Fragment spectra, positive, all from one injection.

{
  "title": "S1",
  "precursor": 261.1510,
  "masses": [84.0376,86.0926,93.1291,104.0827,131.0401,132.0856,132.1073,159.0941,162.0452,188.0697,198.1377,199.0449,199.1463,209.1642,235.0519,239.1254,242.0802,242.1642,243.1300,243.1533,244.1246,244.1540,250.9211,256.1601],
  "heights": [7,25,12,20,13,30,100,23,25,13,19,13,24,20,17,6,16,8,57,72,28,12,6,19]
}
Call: Precursor loses NH3 to 244.1246, C5H7NO3 to 132.1073. Fragments with one fitting formula: 104.0827 C3H10N3O+. It comes off at 0.9 min.

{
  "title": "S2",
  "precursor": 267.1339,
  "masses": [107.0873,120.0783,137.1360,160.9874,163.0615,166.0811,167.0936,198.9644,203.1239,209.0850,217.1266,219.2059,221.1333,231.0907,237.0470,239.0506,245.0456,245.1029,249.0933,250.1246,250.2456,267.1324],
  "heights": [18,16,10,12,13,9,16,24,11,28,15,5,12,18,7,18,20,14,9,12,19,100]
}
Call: Tentative composition C13H19N2O4+. A better scan would help confirm this. It comes off at 1.5 min.

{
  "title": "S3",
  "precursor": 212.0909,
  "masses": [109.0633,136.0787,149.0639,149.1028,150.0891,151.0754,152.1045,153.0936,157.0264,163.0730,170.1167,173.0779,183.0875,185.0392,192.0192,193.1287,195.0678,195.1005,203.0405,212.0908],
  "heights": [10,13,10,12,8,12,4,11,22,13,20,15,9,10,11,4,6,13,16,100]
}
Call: Tentative composition C8H15NNaO4+. Another ion of the same compound would help confirm this. It comes off at 1.9 min.

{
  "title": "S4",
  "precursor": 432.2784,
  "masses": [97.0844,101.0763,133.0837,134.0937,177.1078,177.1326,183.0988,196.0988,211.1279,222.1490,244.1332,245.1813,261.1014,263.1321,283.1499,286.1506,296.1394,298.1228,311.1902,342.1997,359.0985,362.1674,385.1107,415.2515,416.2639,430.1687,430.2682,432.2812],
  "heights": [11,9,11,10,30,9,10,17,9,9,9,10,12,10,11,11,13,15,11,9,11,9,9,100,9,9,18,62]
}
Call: Tentative composition C18H42NO10+. A better scan would help confirm this. It comes off at 2.2 min.

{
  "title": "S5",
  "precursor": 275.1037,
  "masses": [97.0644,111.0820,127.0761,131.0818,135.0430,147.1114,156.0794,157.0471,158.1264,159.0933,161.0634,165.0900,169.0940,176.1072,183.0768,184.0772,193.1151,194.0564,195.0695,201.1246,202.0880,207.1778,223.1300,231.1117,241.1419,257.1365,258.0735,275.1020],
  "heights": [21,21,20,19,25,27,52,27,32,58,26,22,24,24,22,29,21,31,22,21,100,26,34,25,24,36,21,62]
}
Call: Tentative composition C14H15N2O4+. A better scan would help confirm this. It comes off at 2.4 min.

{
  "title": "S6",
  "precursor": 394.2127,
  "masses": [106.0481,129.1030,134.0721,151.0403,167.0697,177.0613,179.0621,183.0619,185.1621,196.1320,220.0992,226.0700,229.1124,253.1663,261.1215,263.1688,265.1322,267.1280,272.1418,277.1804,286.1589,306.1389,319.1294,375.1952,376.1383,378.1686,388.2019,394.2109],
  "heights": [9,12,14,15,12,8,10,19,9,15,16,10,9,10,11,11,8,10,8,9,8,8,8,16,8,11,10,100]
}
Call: Fragments with one fitting formula: 129.1030 C6H13N2O+. It comes off at 2.5 min.

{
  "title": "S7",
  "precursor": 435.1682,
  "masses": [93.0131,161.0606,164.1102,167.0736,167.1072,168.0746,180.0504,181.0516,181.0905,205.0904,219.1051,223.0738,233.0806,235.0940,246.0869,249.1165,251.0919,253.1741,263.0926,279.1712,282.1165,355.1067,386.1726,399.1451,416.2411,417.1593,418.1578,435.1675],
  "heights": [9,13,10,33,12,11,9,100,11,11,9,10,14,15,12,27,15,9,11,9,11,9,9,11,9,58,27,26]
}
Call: Tentative composition C22H27O9+. A better scan would help confirm this. It comes off at 2.8 min.

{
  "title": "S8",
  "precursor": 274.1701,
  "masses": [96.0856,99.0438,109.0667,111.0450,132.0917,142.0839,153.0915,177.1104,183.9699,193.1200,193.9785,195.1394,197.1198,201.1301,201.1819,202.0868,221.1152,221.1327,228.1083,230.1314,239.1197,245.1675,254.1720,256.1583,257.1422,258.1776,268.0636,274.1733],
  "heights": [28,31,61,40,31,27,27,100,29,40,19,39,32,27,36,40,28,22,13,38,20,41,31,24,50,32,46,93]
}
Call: Precursor loses NH3 to 257.1422, H2O to 256.1583. It comes off at 2.9 min.

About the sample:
Organism: Homo sapiens
Mass spectrometer: maXis
Preparation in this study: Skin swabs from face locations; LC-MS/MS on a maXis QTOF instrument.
Material: facial skin swab
Time: day 1, 4 hours after first use
Treatment: Colgate facial cleanser
Project: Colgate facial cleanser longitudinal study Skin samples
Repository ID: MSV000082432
